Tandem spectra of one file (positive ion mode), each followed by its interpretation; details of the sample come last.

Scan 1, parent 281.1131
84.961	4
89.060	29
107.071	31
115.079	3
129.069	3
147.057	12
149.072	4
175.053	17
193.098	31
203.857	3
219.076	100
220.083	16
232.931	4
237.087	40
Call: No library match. Ranked ion formulas (unconfirmed): C13H17N2O5+ (score 0.59, explains 76%). Top candidate: [M+H]+ of C13H16N2O5. Assuming C13H17N2O5+: fragment formulas: 237.087 C11H13N2O4+, 219.076 C11H11N2O3+, 193.098 C10H13N2O2+, 175.053 C9H7N2O2+, 149.072 C8H9N2O+, 147.057 C8H7N2O+, 107.071 C4H11O3+, 89.060 C4H9O2+. RT 3.7 min.

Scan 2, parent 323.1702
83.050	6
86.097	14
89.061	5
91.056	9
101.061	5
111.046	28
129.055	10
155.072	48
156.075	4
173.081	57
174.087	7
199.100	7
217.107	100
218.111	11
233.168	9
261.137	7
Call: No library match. No confident formula. Low-mass fragments fit 111.046 C6H7O2+, 101.061 C5H9O2+, 91.056 C7H7+, 89.061 C4H9O2+, 86.097 C5H12N+, 83.050 C5H7O+. RT 3.7 min.

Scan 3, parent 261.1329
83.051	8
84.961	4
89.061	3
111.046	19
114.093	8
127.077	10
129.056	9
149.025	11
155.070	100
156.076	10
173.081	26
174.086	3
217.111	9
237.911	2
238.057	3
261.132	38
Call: Likely magnesium adduct ion: MgC12H19N3O2+. RT 3.6 min.

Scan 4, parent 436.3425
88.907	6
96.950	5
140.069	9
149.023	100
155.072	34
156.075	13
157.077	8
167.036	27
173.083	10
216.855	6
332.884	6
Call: Ion C26H46NO4+, likely [M+NH4]+ of C26H42O4; structure open. Class: Benzene and substituted derivatives. This scan alone may not settle the call. RT 3.6 min.
Possible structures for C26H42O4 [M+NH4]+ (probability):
  Dinonyl phthalate, CCCCCCCCCOC(=O)c1ccccc1C(=O)OCCCCCCCCC, p=7%
  dinonan-2-yl benzene-1,3-dicarboxylate, CCCCCCCC(C)OC(=O)c1cccc(C(=O)OC(C)CCCCCCC)c1, p=3%
  not listed, p=90%
Fragment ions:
  149.023: C8H5O3+
  167.036: C8H7O4+
  173.083: C8H13O4+

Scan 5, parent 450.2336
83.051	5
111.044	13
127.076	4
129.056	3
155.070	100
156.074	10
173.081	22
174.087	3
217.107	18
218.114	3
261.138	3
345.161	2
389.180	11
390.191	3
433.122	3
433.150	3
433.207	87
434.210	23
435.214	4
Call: [M+NH4]+ of C20H32O10, probably 1,4,7,14,17,20-hexaoxacyclohexacosane-8,13,21,26-tetrone, O=C1CCCCC(=O)OCCOCCOC(=O)CCCCC(=O)OCCOCCO1. Class: Carboxylic acids and derivatives. RT 3.7 min.
Possible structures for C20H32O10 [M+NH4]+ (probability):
  1,4,7,14,17,20-hexaoxacyclohexacosane-8,13,21,26-tetrone, O=C1CCCCC(=O)OCCOCCOC(=O)CCCCC(=O)OCCOCCO1, p=74%
  not listed, p=26%
Fragment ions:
  83.051: C5H7O+
  111.044: C6H7O2+
  173.081: C8H13O4+
  217.107: C10H17O5+
  389.180: C18H29O9+ (C2H7NO lost)
  433.207: C20H33O10+ (NH3 lost)

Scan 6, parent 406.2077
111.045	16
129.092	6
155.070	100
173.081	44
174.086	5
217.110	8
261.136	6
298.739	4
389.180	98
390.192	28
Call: Tentatively 1,4,7,14,17-pentaoxacyclotricosane-8,13,18,23-tetrone, O=C1CCCCC(=O)OCCOC(=O)CCCCC(=O)OCCOCCO1 or a related isomer (C18H28O9, [M+NH4]+). Class: Carboxylic acids and derivatives. RT 3.6 min.
Possible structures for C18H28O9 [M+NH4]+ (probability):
  1,4,7,14,17-pentaoxacyclotricosane-8,13,18,23-tetrone, O=C1CCCCC(=O)OCCOC(=O)CCCCC(=O)OCCOCCO1, p=38%
  not listed, p=62%
Fragment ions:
  111.045: C6H7O2+
  129.092: C7H13O2+
  173.081: C8H13O4+
  261.136: C12H21O6+
  389.180: C18H29O9+ (NH3 lost)

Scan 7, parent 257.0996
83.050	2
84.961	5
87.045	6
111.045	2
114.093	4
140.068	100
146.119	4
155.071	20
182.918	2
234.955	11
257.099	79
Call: Composition C10H18NaO6+; not identified further. This ion alone may not settle the call. Some main peaks are unassigned, so the spectrum may be mixed. RT 3.6 min.

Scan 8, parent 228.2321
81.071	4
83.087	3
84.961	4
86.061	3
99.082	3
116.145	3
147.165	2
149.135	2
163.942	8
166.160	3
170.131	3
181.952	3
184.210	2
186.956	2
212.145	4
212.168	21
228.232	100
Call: Tentative composition C14H30NO+. This scan alone may not settle the call. RT 3.7 min.

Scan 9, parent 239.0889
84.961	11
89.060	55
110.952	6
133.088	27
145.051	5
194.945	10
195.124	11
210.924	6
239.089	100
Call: Tentatively Lactone G (AA-DEG), O=C1CCCCC(=O)OCCOCCO1 (C10H16O5, [M+Na]+). This ion alone may not settle the call. RT 3.7 min.
Fragment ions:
  89.060: C4H9O2+
  133.088: C6H13O3+
  145.051: C6H9O4+ (C4H7NaO lost)
  239.089: C10H16NaO5+ precursor

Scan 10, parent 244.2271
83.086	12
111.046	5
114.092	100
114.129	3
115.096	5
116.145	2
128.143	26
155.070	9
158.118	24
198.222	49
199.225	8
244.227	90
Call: Ion C14H30NO2+, likely [M+H]+ of C14H29NO2; structure open. Class: Carboxylic acids and derivatives. This scan alone may not settle the call. RT 3.6 min.
Fragment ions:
  83.086: C6H11+
  114.092: C6H12NO+
  128.143: C8H18N+
  158.118: C8H16NO2+ (C6H14 lost)
  198.222: C13H28N+ (CH2O2 lost)
  244.227: C14H30NO2+ precursor

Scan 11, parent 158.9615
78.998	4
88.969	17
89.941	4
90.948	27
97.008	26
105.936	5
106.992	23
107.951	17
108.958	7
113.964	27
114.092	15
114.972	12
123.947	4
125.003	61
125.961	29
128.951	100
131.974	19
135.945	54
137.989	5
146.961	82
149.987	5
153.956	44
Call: Likely inorganic or metal-containing ion. RT 3.7 min.

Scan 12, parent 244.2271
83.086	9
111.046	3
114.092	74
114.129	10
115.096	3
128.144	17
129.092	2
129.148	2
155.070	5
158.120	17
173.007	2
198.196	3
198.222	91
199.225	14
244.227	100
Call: Ion C14H30NO2+, likely [M+H]+ of C14H29NO2; structure open. Class: Carboxylic acids and derivatives. This scan alone may not settle the call. RT 3.8 min.
Fragment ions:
  83.086: C6H11+
  114.092: C6H12NO+
  114.129: C7H16N+
  128.144: C8H18N+
  158.120: C8H16NO2+ (C6H14 lost)
  198.222: C13H28N+ (CH2O2 lost)
  244.227: C14H30NO2+ precursor

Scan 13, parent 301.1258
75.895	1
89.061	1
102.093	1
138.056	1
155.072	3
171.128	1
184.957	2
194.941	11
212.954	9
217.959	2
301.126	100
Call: Tentative composition C12H22NaO7+. This ion alone may not settle the call. RT 3.7 min.

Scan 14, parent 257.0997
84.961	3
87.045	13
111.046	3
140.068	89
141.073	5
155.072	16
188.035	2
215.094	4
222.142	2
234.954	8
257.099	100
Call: Composition C10H18NaO6+; not identified further. This ion alone may not settle the call. RT 3.7 min.

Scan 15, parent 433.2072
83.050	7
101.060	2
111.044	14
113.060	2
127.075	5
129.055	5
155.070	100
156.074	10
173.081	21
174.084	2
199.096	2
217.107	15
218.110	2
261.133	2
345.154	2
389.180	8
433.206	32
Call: Tentatively 1,4,7,14,17,20-hexaoxacyclohexacosane-8,13,21,26-tetrone, O=C1CCCCC(=O)OCCOCCOC(=O)CCCCC(=O)OCCOCCO1 (C20H32O10, [M+H]+). Class: Carboxylic acids and derivatives. RT 3.6 min.
Possible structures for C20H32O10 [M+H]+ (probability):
  1,4,7,14,17,20-hexaoxacyclohexacosane-8,13,21,26-tetrone, O=C1CCCCC(=O)OCCOCCOC(=O)CCCCC(=O)OCCOCCO1, p=67%
  not listed, p=33%
Fragment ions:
  83.050: C5H7O+
  111.044: C6H7O2+
  127.075: C7H11O2+
  129.055: C6H9O3+
  173.081: C8H13O4+
  217.107: C10H17O5+
  389.180: C18H29O9+ (C2H4O lost)
  433.206: C20H33O10+ precursor

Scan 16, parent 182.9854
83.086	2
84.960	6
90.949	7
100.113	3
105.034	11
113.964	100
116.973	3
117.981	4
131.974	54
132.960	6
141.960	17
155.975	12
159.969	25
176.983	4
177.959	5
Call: Likely inorganic or metal-containing ion. RT 3.8 min.

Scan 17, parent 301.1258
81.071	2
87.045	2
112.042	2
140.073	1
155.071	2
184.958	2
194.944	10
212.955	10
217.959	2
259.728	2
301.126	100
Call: Tentative composition C12H22NaO7+. This ion alone may not settle the call. RT 3.6 min.

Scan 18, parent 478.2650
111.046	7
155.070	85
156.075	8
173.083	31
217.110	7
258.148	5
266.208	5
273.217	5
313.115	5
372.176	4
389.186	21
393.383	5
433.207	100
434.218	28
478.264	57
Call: Tentative composition C22H40NO10+. This ion alone may not settle the call. RT 3.6 min.
Fragment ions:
  111.046: C6H7O2+
  217.110: C10H17O5+
  313.115: C11H21O10+
  433.207: C20H33O10+ (C2H7N lost)
  478.264: C22H40NO10+ precursor

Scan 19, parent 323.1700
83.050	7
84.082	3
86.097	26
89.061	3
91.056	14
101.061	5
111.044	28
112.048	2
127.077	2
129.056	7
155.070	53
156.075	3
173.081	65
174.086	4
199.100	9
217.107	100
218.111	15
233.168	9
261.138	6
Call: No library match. No confident formula. Low-mass fragments fit 91.056 C7H7+, 86.097 C5H12N+, 83.050 C5H7O+. Often a marker: 86.097 (leucine or isoleucine immonium); isomers are possible. RT 3.6 min.

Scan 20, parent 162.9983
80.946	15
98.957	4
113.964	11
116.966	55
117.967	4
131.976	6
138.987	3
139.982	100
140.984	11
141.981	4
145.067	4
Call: Likely inorganic or metal-containing ion. RT 3.8 min.

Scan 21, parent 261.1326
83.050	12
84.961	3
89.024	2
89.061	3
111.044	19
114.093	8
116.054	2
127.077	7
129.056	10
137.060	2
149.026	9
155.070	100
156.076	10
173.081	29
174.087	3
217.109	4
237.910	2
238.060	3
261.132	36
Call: Likely magnesium adduct ion: MgC12H19N3O2+. RT 3.7 min.

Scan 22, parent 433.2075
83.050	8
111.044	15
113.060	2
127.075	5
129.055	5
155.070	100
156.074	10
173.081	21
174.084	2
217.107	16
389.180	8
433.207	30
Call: Tentatively 1,4,7,14,17,20-hexaoxacyclohexacosane-8,13,21,26-tetrone, O=C1CCCCC(=O)OCCOCCOC(=O)CCCCC(=O)OCCOCCO1 (C20H32O10, [M+H]+). Class: Carboxylic acids and derivatives. RT 3.7 min.
Possible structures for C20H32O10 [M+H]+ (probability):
  1,4,7,14,17,20-hexaoxacyclohexacosane-8,13,21,26-tetrone, O=C1CCCCC(=O)OCCOCCOC(=O)CCCCC(=O)OCCOCCO1, p=67%
  not listed, p=33%
Fragment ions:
  83.050: C5H7O+
  111.044: C6H7O2+
  127.075: C7H11O2+
  129.055: C6H9O3+
  173.081: C8H13O4+
  217.107: C10H17O5+
  389.180: C18H29O9+ (C2H4O lost)
  433.207: C20H33O10+ precursor

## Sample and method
Sample origin: Homo sapiens
Acquired on: Q Exactive
Preparation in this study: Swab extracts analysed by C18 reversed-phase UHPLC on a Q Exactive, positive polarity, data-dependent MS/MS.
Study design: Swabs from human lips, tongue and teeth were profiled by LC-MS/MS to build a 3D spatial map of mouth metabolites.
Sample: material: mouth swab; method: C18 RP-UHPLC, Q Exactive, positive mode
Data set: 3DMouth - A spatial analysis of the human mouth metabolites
